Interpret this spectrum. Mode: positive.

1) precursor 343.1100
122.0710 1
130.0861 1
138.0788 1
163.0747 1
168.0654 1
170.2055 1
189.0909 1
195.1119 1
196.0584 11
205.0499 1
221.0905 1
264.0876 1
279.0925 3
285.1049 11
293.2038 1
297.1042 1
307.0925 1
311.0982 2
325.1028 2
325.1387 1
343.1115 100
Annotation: C12H20N2NaO8+; most likely C12H20N2O8 as [M+Na]+. No structure assigned. Likely class: Carboxylic acids and derivatives. This ion alone may not settle the call. tR 1.2 min.
Peak assignments: 130.0861 = C6H12NO2+ | 163.0747 = C10H11O2+ | 168.0654 = C8H10NO3+ | 196.0584 = C7H11NNaO4+ | 205.0499 = C11H9O4+ | 221.0905 = C9H14N2NaO3+ | 285.1049 = C10H18N2NaO6+ | 343.1115 = precursor

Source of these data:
Organism or sample type: Pseudo-nitzschia hasleana
Mass spectrometer: Q-Exactive
Sample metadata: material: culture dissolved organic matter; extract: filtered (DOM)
Data set: Pseudonitzschia Metabolomes
MassIVE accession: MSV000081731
